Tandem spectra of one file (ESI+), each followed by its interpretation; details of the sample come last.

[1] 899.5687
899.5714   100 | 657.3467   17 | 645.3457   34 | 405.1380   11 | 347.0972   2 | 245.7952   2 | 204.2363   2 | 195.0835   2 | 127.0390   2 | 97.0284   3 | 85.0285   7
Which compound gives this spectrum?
By mass alone: 127.0390 C6H7O3+, 97.0284 C5H5O2+, 85.0285 C4H5O2+. No formula scored well. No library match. Observed at 6.4 min.

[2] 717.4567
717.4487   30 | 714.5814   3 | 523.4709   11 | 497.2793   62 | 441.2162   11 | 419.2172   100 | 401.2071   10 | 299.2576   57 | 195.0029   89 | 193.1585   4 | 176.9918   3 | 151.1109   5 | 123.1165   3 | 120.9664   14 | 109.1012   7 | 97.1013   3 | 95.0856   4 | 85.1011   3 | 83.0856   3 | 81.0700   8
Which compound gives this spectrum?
By mass alone: 109.1012 C8H13+, 81.0700 C6H9+. No formula scored well. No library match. Observed at 6.6 min.

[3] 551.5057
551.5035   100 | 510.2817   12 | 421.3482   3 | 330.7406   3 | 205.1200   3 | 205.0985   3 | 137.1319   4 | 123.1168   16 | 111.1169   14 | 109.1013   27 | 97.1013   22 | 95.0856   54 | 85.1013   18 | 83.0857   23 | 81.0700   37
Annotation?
Best ion formula, uncertain: C35H67O4+. Observed at 6.0 min.
Assigned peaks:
  81.0700 = C6H9+
  83.0857 = C6H11+
  85.1013 = C6H13+
  95.0856 = C7H11+
  97.1013 = C7H13+
  109.1013 = C8H13+
  111.1169 = C8H15+
  123.1168 = C9H15+
  137.1319 = C10H17+
  551.5035 = C35H67O4+ (precursor)

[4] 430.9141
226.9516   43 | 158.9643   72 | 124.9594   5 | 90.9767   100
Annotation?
Likely salt cluster ion: C6H6O12Na7+. Confidence 0.84. Observed at 6.6 min.

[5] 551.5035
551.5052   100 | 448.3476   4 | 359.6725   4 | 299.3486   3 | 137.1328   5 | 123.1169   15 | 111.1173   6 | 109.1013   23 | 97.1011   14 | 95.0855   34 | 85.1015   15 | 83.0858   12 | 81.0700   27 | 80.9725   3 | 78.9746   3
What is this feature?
Best ion formula, uncertain: C35H67O4+. Likely class: Glycerolipids. Confidence 0.70. Observed at 7.0 min.
Assigned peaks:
  81.0700 = C6H9+
  83.0858 = C6H11+
  85.1015 = C6H13+
  95.0855 = C7H11+
  97.1011 = C7H13+
  109.1013 = C8H13+
  111.1173 = C8H15+
  123.1169 = C9H15+
  137.1328 = C10H17+
  551.5052 = C35H67O4+ (precursor)

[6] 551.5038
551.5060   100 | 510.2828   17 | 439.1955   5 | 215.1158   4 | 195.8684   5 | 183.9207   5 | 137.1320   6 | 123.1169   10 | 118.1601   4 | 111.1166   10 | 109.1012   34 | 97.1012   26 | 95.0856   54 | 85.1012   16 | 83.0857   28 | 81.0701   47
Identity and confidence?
Best ion formula, uncertain: C35H67O4+. Observed at 5.9 min.
Assigned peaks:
  81.0701 = C6H9+
  83.0857 = C6H11+
  85.1012 = C6H13+
  95.0856 = C7H11+
  97.1012 = C7H13+
  109.1012 = C8H13+
  111.1166 = C8H15+
  123.1169 = C9H15+
  137.1320 = C10H17+
  551.5060 = C35H67O4+ (precursor)

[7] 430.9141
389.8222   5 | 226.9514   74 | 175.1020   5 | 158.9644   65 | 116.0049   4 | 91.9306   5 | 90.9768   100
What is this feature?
Likely salt cluster ion: C6H6O12Na7+. Confidence 0.84. Observed at 6.8 min.

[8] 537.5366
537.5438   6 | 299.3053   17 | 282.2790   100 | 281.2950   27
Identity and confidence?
Likely N-[2-(hexadecanoylamino)ethyl]hexadecanamide, CCCCCCCCCCCCCCCC(=O)NCCNC(=O)CCCCCCCCCCCCCCC or a close isomer (C34H68N2O2, [M+H]+). Confidence 0.73. Observed at 7.0 min.
Candidates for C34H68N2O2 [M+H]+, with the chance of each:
  73% N-[2-(hexadecanoylamino)ethyl]hexadecanamide, CCCCCCCCCCCCCCCC(=O)NCCNC(=O)CCCCCCCCCCCCCCC
  4% 2-hexyl-N-[2-(2-hexyldecanoylamino)ethyl]decanamide, CCCCCCCCC(CCCCCC)C(=O)NCCNC(=O)C(CCCCCC)CCCCCCCC
  23% not listed
Assigned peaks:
  281.2950 = C18H37N2+
  282.2790 = C18H36NO+
  299.3053 = C18H39N2O+

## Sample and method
Species: Bacillus subtilis
Acquired on: Q-Exactive
Study design: LC-MS/MS data from Bacillus subtilis cultures used as test data for an MZmine and GNPS tutorial. The design compares a wild type with a surfactin (srf) knockout and a post-interaction sample.
Title: SystemWide MS course MZmine-GNPS tutorial Test Data
MassIVE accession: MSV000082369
